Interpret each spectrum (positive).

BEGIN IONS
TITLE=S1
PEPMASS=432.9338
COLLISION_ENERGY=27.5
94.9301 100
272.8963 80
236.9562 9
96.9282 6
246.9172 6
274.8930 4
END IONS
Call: Likely inorganic or metal-containing ion.

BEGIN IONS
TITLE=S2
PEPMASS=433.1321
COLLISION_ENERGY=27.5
433.1318 100 precursor
319.0999 6 C11H20NaO9+
415.1208 2 C16H24NaO11+ loss of H2O
403.1192 2
359.0936 2
299.0738 1 C11H16NaO8+
289.0895 1 C10H18NaO8+
301.0898 1 C11H18NaO8+
157.0471 1 C5H10NaO4+
203.0405 1 C4H11O9+
END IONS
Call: Ion formula probably C16H26NaO12+.

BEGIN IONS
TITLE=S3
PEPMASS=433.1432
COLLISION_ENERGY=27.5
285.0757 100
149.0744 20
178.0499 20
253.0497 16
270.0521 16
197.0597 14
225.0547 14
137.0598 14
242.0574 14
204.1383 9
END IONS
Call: Candidate ion formulas, none certain: C21H25N2O6S+ (87% of fragment height). Top candidate: [M+H]+ of C21H24N2O6S. If C21H25N2O6S+: fragment formulas: 285.0757 C16H13O5+, 204.1383 C13H18NO+, 178.0499 C9H8NO3+, 149.0744 C5H13N2OS+, 137.0598 C8H9O2+.

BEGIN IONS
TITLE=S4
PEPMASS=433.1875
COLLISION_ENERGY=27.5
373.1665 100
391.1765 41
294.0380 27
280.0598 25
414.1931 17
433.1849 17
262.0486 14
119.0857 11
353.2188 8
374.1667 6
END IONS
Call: Mass differences fit C2H2O to 391.1765, C2H4O2 to 373.1665. Fragments with one fitting formula: 119.0857 C9H11+. Candidate ion formulas, none certain: C24H25N4O4+ (70% of fragment height).

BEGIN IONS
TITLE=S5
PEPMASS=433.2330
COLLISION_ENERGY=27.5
433.2331 100 precursor
113.0002 82
169.0262 79
313.2738 19
57.0708 12 C4H9+
120.9664 9
71.0863 7 C5H11+
415.2234 7 C19H37NaO6P+ loss of H2O
195.0030 6 C3H9NaO6P+
95.0861 6 C7H11+
END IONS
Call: Tentatively the lipid LPA 16:0 (C19H39O7P, [M+Na]+).

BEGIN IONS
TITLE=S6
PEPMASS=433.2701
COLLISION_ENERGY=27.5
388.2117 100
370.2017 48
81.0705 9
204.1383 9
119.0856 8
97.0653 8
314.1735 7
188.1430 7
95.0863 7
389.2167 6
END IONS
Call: Mass differences fit C2H7N to 388.2117. Fragments with one fitting formula: 119.0856 C9H11+, 97.0653 C6H9O+, 81.0705 C6H9+. Candidate ion formulas, none certain: C24H37N2O5+ (68% of fragment height).

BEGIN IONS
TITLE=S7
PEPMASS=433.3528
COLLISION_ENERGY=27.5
361.3097 100 C24H41O2+ loss of H8O4
379.3210 96 C24H43O3+ loss of 3 H2O
81.0706 83 C6H9+
67.0550 72 C5H7+
95.0861 72 C7H11+
57.0708 56 C4H9+
93.0705 54 C7H9+
79.0550 40 C6H7+
107.0860 37 C8H11+
69.0708 32 C5H9+
END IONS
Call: Likely formula C24H48O6 ([M+H]+, ion C24H49O6+).
Possible structures for C24H48O6 [M+H]+ (probability): CCCCCCCC(O)C(O)CCC(O)C(O)CCCCCCCCCCC(=O)O (in silico) 0.06 | Tetrasclerol F, CCCCCCCCCC(O)C(O)CCC(O)C(O)CCCCCCCCC(=O)O 0.04 | something else 0.90

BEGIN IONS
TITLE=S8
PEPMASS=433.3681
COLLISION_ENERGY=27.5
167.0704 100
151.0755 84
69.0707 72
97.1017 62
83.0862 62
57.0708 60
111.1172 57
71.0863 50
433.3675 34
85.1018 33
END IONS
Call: Fragments with one fitting formula: 151.0755 C9H11O2+, 111.1172 C8H15+, 97.1017 C7H13+, 85.1018 C6H13+.

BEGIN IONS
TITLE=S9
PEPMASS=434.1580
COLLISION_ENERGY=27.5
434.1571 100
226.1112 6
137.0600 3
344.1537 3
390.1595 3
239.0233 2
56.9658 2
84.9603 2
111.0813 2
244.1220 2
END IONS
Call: Fragments with one fitting formula: 137.0600 C8H9O2+.

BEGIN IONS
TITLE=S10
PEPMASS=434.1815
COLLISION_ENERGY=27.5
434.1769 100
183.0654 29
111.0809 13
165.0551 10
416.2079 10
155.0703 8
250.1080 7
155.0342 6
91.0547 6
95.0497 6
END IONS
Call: Candidate ion formulas, none certain: C22H28NO8+ (77% of fragment height). If C22H28NO8+: fragment formulas: 250.1080 C13H16NO4+, 183.0654 C9H11O4+, 165.0551 C9H9O3+, 155.0703 C8H11O3+, 155.0342 C7H7O4+, 111.0809 C7H11O+, 95.0497 C6H7O+, 91.0547 C7H7+.

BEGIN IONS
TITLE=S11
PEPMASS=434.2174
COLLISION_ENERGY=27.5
434.2169 100 precursor
210.1487 33 C12H20NO2+
70.0659 11 C4H8N+
155.0339 5 C7H7O4+
71.0498 5 C4H7O+
111.0808 4 C7H11O+
360.1792 4
416.2039 4
168.1025 4 C9H14NO2+
95.0859 3 C7H11+
END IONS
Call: Ion formula probably C23H32NO7+.

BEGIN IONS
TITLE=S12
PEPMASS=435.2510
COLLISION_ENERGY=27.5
337.2735 100 C21H37O3+ loss of H3PO4
98.9846 47 H4O4P+
81.0705 42 C6H9+
67.0550 41 C5H7+
95.0860 37 C7H11+
155.0103 24 C3H8O5P+
69.0706 21 C5H9+
55.0551 18 C4H7+
263.2372 18 C18H31O+
109.1015 18 C8H13+
END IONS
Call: Tentatively the lipid LPA 18:2 (C21H39O7P, [M+H]+).

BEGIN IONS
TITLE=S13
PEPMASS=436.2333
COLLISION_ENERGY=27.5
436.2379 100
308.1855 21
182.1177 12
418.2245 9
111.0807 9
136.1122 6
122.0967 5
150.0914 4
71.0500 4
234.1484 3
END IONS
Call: Fragments with one fitting formula: 150.0914 C9H12NO+, 136.1122 C9H14N+, 122.0967 C8H12N+, 111.0807 C7H11O+.

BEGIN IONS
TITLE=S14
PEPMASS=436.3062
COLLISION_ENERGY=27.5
436.3061 100 precursor
207.0654 88 C11H11O4+
163.0390 79 C9H7O3+
256.2637 48 C16H34NO+
88.0764 22 C4H10NO+
70.0660 18 C4H8N+
102.0919 16 C5H12NO+
57.0708 7 C4H9+
135.0442 5 C8H7O2+
END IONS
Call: Likely formula C25H41NO5 ([M+H]+, ion C25H42NO5+).
Possible structures for C25H41NO5 [M+H]+ (probability): CCCCCCCCCCCCN(CCO)CCOC(=O)c1ccc(C(=O)OC)cc1 (in silico) 0.16 | something else 0.84

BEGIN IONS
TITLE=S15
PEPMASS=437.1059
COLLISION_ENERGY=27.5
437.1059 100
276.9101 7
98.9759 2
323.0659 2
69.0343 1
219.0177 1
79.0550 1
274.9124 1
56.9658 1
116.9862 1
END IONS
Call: Unknown.

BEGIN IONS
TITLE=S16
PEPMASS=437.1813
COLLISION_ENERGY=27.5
121.0651 100 C8H9O+
137.0598 21 C8H9O2+
243.1017 16 C15H15O3+
107.0496 13 C7H7O+
93.0705 10 C7H9+
275.1279 9 C16H19O4+
103.0547 7 C8H7+
85.0291 7 C4H5O2+
91.0548 5 C7H7+
END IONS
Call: Likely formula C22H28O9 ([M+H]+, ion C22H29O9+).

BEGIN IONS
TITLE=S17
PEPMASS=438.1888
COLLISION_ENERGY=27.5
438.1888 100 precursor
242.1152 64 C13H17NNaO2+
340.1516 26 C18H23NNaO4+ loss of C5H6O2
220.1333 13 C13H18NO2+
318.1699 10 C18H24NO4+
202.1229 5 C13H16NO+
124.1122 5 C8H14N+
120.0808 4 C8H10N+
334.2021 4 C19H28NO4+
149.0571 4 C7H10NaO2+
END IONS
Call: Ion formula probably C23H29NNaO6+.

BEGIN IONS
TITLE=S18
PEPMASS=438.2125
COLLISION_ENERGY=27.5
438.2115 100 precursor
194.1175 10 C11H16NO2+
278.1754 7 C16H24NO3+
69.0343 4 C4H5O+
420.1989 3
162.0551 3 C9H8NO2+
208.1329 3 C12H18NO2+
96.0812 2 C6H10N+
134.0599 2 C8H8NO+
376.2123 2 C21H30NO5+ loss of CH2O3
END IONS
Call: Likely formula C22H31NO8 ([M+H]+, ion C22H32NO8+).

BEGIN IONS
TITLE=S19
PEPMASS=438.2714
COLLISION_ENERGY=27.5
57.0708 100 C4H9+
291.1941 30 C16H25N3O2+•
319.1763 27 C16H23N4O3+
337.1870 21 C16H25N4O4+
421.2451 11 C21H33N4O5+ loss of NH3
375.2512 10
70.0658 9 C4H8N+
236.1273 5 C13H18NO3+
158.0923 4 C6H12N3O2+
END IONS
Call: Likely formula C21H32N4O5 ([M+NH4]+, ion C21H36N5O5+).
Possible structures for C21H32N4O5 [M+NH4]+ (probability): CC(C)(C)C(=O)Nc1cc(NC(=O)C(C)(C)C)c([N+](=O)[O-])cc1NC(=O)C(C)(C)C (in silico) 0.13 | something else 0.87

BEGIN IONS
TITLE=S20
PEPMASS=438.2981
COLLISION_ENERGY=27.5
173.0210 100 C3H10O6P+
98.9846 88 H4O4P+
395.2559 82 C19H40O6P+ loss of C2H5N
69.0706 62 C5H9+
83.0862 57 C6H11+
97.1016 53 C7H13+
55.0551 35 C4H7+
75.0448 33 C3H7O2+
438.2958 32 precursor
357.2011 29
END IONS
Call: Tentatively the lipid LPE O-16:1 (C21H44NO6P, [M+H]+).

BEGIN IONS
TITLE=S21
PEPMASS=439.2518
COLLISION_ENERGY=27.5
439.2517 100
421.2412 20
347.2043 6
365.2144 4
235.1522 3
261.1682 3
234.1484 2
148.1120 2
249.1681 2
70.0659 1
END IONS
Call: Mass differences fit H2O to 421.2412. Fragments with one fitting formula: 148.1120 C10H14N+.

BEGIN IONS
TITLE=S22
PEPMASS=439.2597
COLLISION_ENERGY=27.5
84.0814 100 C5H10N+
220.1332 85 C13H18NO2+
439.2593 56 precursor
396.2151 6
221.1371 4
95.0860 4 C7H11+
END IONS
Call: Ion formula probably C26H35N2O4+.

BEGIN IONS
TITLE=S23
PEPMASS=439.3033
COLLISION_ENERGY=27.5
439.3029 100 precursor
335.2432 1 C18H31N4O2+
383.2650 1 C19H35N4O4+ loss of C2H4N2
365.2547 1 C19H33N4O3+ loss of C2H6N2O
END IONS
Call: Ion formula probably C21H39N6O4+.

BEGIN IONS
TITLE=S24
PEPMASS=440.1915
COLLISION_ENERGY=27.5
243.1016 100 C15H15O3+
105.0340 76 C7H5O+
91.0548 65 C7H7+
137.0597 22 C8H9O2+
151.0391 12 C8H7O3+
95.0497 7 C6H7O+
85.0291 7 C4H5O2+
244.1048 5
70.0660 5
422.2545 4
END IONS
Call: Likely formula C21H26O9 ([M+NH4]+, ion C21H30NO9+).

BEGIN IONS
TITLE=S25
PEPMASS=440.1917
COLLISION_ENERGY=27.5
243.1016 100 C15H15O3+
91.0548 87 C7H7+
105.0339 46 C7H5O+
137.0597 17 C8H9O2+
151.0390 13 C8H7O3+
85.0290 6 C4H5O2+
244.1050 4
END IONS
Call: Likely formula C21H26O9 ([M+NH4]+, ion C21H30NO9+).

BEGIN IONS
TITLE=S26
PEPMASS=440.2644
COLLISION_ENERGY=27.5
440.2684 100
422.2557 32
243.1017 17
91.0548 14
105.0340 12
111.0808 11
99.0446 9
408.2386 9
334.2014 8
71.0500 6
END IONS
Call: Mass differences fit CH4O to 408.2386. Fragments with one fitting formula: 111.0808 C7H11O+, 99.0446 C5H7O2+, 91.0548 C7H7+.

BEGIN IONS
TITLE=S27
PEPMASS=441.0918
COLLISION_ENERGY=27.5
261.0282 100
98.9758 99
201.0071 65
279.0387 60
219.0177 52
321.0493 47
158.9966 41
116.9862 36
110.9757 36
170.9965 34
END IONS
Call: Likely metal adduct ion.

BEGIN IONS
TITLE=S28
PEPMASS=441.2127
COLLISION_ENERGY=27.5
133.1013 100 C10H13+
175.1483 90 C13H19+
85.0291 83 C4H5O2+
119.0859 76 C9H11+
127.0392 60 C6H7O3+
135.1171 54 C10H15+
81.0343 47 C5H5O+
105.0704 47 C8H9+
107.0860 44 C8H11+
95.0862 41 C7H11+
END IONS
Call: Likely formula C22H32O9 ([M+H]+, ion C22H33O9+).

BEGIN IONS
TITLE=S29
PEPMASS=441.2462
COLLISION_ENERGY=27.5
441.2476 100 precursor
203.0535 4 C6H12NaO6+
397.2195 3 C19H34NaO7+ loss of C2H4O
261.1834 2 C15H26NaO2+
423.2354 1 C21H36NaO7+ loss of H2O
405.8077 1
81.0709 1 C6H9+
383.1693 1 C17H28NaO8+ loss of C4H10
69.0708 1 C5H9+
94.0391 1
END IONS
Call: Ion formula probably C21H38NaO8+.
Possible structures for C21H38O8 [M+Na]+ (probability): C=CC(C)(O)CCC(C)=CCCC(O)C(C)(C)OC1OC(CO)C(O)C(O)C1O 0.17 | C=CC(C)(O)CCC=C(C)CCC(O)C(C)(C)OC1OC(CO)C(O)C(O)C1O 0.08 | C=CC(C)(CCC=C(C)CCC(O)C(C)(C)O)OC1OC(CO)C(O)C(O)C1O 0.07 | CC1(O)CCC(O)C2(C)CCC(C(C)(C)OC3OC(CO)C(O)C(O)C3O)CC12 0.06 | CC1(O)CCC(C(C)(C)OC2OC(CO)C(O)C(O)C2O)CC2C(CO)CCC21 0.05 | something else 0.57

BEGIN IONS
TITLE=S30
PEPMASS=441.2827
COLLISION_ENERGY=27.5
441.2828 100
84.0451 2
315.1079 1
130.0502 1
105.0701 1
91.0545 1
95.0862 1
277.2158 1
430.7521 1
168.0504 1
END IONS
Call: Fragments with one fitting formula: 130.0502 C5H8NO3+, 105.0701 C8H9+, 91.0545 C7H7+.

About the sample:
Study organism: Stemona japonica
Acquired on: Q Exactive
Study: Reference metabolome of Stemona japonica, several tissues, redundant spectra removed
